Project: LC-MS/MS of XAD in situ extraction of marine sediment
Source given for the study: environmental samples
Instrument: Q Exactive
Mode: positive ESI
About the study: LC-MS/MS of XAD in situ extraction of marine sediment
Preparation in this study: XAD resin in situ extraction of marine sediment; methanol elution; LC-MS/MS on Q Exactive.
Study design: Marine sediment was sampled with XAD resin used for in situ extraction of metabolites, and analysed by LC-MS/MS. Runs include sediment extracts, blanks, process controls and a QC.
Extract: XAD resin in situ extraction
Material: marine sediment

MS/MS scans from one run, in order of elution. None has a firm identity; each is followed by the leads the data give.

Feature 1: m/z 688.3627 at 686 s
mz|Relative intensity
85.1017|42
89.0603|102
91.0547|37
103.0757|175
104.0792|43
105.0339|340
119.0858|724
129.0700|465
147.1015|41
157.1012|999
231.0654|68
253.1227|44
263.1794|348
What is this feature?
Formula candidates: C44H50NO6+ 0.55. Top candidate: [M+H]+ of C44H49NO6. If C44H50NO6+: fragments: 263.1794 C20H23+, 253.1227 C17H17O2+, 231.0654 C13H11O4+, 157.1012 C12H13+, 147.1015 C7H15O3+, 129.0700 C10H9+, 119.0858 C9H11+, 105.0339 C7H5O+, 103.0757 C5H11O2+, 85.1017 C6H13+.

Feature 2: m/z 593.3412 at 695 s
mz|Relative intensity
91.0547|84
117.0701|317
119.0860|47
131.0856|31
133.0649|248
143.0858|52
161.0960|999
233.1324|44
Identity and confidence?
Low-mass fragments fit 143.0858 C11H11+, 133.0649 C9H9O+, 117.0701 C9H9+, 91.0547 C7H7+.

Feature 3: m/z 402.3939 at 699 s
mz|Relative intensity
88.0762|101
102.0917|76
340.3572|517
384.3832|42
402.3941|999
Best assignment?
The ion is C24H52NO3+.

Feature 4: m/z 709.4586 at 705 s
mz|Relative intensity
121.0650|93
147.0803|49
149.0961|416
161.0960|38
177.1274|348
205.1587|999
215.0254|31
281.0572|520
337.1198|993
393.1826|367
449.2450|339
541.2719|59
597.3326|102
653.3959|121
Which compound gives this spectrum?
Low-mass fragments fit 149.0961 C10H13O+, 121.0650 C8H9O+.

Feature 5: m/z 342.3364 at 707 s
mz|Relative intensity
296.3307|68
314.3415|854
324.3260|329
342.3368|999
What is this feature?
The ion is C21H44NO2+.

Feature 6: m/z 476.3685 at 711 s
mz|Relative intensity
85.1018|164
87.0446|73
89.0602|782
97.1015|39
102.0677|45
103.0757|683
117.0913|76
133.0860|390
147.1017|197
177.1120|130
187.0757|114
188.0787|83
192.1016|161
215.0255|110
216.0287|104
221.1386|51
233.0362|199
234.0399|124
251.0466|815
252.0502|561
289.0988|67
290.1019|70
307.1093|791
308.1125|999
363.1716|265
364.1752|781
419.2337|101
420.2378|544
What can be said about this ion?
Low-mass fragments fit 147.1017 C7H15O3+, 133.0860 C6H13O3+, 117.0913 C6H13O2+, 103.0757 C5H11O2+, 89.0602 C4H9O2+, 87.0446 C4H7O2+, 85.1018 C6H13+.

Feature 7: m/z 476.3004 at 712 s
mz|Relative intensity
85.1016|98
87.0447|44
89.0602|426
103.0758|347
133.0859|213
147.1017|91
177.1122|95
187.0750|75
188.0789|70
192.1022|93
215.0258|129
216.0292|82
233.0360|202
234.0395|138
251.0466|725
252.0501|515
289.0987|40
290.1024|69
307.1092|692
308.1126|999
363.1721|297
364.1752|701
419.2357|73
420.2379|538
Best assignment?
The ion is C28H44O4P+. What was isolated is the M+1 isotope of that ion.

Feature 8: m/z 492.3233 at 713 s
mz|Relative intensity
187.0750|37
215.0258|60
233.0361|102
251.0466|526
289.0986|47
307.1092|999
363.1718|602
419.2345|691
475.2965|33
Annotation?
The ion is C28H47NO4P+.

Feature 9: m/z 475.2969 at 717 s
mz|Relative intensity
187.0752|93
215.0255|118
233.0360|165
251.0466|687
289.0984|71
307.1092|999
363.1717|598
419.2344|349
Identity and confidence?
The ion is C28H44O4P+.

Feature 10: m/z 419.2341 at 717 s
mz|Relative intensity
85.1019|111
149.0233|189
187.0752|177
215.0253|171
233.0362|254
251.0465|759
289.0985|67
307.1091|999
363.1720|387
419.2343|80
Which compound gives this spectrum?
The ion is C24H36O4P+. May be an in-source fragment.

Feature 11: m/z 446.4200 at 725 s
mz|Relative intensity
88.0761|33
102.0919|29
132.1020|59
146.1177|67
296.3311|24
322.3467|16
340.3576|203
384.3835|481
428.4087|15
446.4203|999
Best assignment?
The ion is C26H56NO4+.

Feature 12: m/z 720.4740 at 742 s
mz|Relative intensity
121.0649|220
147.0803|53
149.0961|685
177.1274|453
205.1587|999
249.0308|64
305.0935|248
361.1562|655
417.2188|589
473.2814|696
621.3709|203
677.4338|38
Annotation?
Low-mass fragments fit 149.0961 C10H13O+, 121.0649 C8H9O+.

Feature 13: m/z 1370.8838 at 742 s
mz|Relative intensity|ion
121.0650|231|C8H9O+
147.0805|60|C10H11O+
149.0961|661|C10H13O+
161.0962|33|
177.1274|420|C12H17O+
205.1586|999|C14H21O+
249.0320|41|C12H10O4P+
305.0938|205|C16H18O4P+
361.1562|681|
417.2188|662|C17H39O7P2+
473.2813|939|C21H47O7P2+
621.3706|477|
677.4325|266|
Identity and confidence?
Ion C84H126NO10P2+, likely [2M+NH4]+ of C42H61O5P; structure open. Another ion of the same compound would help confirm this.

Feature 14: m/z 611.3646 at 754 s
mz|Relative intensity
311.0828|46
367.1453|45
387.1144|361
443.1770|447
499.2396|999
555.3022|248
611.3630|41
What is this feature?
Ion formula probably C40H52O3P+.

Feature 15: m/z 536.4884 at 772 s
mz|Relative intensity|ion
85.1018|150|C6H13+
89.0602|999|
133.0860|856|
151.0965|74|C6H15O4+
177.1127|119|
195.1225|55|C8H19O5+
239.1487|900|C10H23O6+
379.3051|191|
536.4876|83|precursor
Best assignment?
Ion C30H66NO6+, likely [M+NH4]+ of C30H62O6; structure open.
Ranked candidates for C30H62O6 [M+NH4]+: CCCCCCCCCCOCCOCCOCCOCCOCCOCCCCCCCCCC: 0.25 | CCCCCCCCCCCCCCCCCCCCOCCOCCOCCOCCOCCO (in silico): 0.10 | other: 0.65

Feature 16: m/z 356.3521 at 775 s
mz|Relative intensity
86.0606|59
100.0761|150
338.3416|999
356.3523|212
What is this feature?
Ion C22H46NO2+, likely [M+H]+ of C22H45NO2; structure open.
